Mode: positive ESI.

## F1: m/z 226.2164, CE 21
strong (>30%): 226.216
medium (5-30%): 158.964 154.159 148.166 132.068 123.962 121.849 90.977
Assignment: Best ion formula, uncertain: C14H28NO+. A better scan would help confirm this. The spectrum may be mixed. RT 1776 s.

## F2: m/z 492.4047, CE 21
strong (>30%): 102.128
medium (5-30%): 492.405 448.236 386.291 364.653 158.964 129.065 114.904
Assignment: [M+H]+ of C30H53NO4; a weak lead is CCCCCCNC(=O)CCC(C)C1CCC2C3C(O)CC4CC(O)CCC4(C)C3CC(O)C12C or something close to it. A better scan would help confirm this. RT 1773 s.
Assigned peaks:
102.128 C6H16N+
492.405 C30H54NO4+ (precursor)
Structure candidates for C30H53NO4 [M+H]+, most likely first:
CCCCCCNC(=O)CCC(C)C1CCC2C3C(O)CC4CC(O)CCC4(C)C3CC(O)C12C: 0.36
CCCCCCNC(=O)CCC(C)C1CCC2C3C(O)C(O)C4CC(O)CCC4(C)C3CCC12C (in silico): 0.05
something else: 0.59

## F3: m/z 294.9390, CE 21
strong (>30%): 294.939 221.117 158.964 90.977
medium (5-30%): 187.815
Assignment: Reads as inorganic or metal-containing ion. RT 1776 s.

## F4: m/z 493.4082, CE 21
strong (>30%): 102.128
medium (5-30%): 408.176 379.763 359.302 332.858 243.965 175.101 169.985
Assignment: Best ion formula, uncertain: C30H54NO4+. The selected precursor is its M+1 isotope peak. RT 1773 s.

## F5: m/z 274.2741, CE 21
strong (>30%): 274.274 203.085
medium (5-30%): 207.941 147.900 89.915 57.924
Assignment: Best ion formula, uncertain: C16H36NO2+. Much of the strong signal is not assigned to this ion. RT 1777 s.

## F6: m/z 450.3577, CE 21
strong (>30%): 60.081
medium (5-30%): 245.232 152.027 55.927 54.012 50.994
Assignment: Best ion formula, uncertain: C27H48NO4+. RT 1774 s.
Assigned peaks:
60.081 C3H10N+

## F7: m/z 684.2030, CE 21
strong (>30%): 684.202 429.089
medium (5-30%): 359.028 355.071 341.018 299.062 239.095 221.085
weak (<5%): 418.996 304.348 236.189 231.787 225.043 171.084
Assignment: Reads as siloxane background ion. RT 1776 s.

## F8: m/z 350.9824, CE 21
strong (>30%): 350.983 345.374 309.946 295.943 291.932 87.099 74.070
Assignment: Reads as inorganic or metal-containing ion. A better scan would help confirm this. RT 1775 s.

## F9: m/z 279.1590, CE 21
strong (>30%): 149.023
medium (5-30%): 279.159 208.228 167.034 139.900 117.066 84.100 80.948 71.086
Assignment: Tentatively MEHP, CCCCC(CC)COC(=O)c1ccccc1C(=O)O (C16H22O4, [M+H]+). Class: Benzene and substituted derivatives. RT 1777 s.
Assigned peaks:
71.086 C5H11+
149.023 C8H5O3+
167.034 C8H7O4+
279.159 C16H23O4+ (precursor)
Structure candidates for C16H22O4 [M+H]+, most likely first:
MEHP, CCCCC(CC)COC(=O)c1ccccc1C(=O)O: 0.65
Octyl hydrogen phthalate, CCCCCCCCOC(=O)c1ccccc1C(=O)O: 0.04
something else: 0.31

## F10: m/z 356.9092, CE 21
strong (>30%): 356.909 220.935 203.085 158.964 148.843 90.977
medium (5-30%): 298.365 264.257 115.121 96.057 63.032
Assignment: Reads as inorganic or metal-containing ion. RT 1774 s.

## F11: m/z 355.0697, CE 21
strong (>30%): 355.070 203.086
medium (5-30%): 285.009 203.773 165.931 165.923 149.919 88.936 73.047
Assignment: Reads as siloxane background ion. RT 1774 s.

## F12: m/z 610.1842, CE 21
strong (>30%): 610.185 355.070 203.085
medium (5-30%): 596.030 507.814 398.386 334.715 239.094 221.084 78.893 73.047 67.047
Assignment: Reads as siloxane background ion. A better scan would help confirm this. RT 1775 s.

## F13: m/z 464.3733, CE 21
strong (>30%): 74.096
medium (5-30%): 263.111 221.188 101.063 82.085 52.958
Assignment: Best ion formula, uncertain: C28H50NO4+. A better scan would help confirm this. RT 1774 s.
Assigned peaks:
74.096 C4H12N+

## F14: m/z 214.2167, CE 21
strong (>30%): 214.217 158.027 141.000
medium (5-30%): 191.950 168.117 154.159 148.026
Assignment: Best ion formula, uncertain: C13H28NO+. The spectrum may be mixed. RT 1775 s.

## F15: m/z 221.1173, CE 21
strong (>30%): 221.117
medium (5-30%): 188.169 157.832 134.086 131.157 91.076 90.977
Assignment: Best ion formula, uncertain: C13H17O3+. May be an in-source fragment. RT 1773 s.

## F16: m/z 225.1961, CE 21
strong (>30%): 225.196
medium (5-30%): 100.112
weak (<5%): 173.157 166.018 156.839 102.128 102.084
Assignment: Tentatively Dicyclohexylurea, O=C(NC1CCCCC1)NC1CCCCC1 (C13H24N2O, [M+H]+). RT 1773 s.
Assigned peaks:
100.112 C6H14N+
102.128 C6H16N+
225.196 C13H25N2O+ (precursor)
Structure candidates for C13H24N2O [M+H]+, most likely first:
Dicyclohexylurea, O=C(NC1CCCCC1)NC1CCCCC1: 0.53
something else: 0.47

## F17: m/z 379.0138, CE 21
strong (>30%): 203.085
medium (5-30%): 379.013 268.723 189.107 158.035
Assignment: Reads as inorganic or metal-containing ion. A better scan would help confirm this. RT 1775 s.

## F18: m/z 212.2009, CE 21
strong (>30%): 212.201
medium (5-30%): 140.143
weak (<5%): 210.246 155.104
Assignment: Ion C13H26NO+, likely [M+H]+ of C13H25NO; structure open. RT 1774 s.
Assigned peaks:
140.143 C9H18N+ loss of C4H8O
212.201 C13H26NO+ (precursor)

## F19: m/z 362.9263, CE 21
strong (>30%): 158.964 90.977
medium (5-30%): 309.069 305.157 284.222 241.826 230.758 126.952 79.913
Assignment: Reads as inorganic or metal-containing ion. RT 1775 s.

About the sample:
Source: Homo sapiens; human cytomegalovirus
Acquired on: Thermo Orbitrap Exploris 240
Study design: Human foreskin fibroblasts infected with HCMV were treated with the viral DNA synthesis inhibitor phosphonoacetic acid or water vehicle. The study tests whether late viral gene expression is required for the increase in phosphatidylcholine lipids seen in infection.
Run details: strain: primary human foreskin fibroblasts (HFF); material: cultured primary fibroblast cells; time: 72 hours post infection; treatment: HCMV infection with vehicle (water); method: positive mode, reversed phase C18
Data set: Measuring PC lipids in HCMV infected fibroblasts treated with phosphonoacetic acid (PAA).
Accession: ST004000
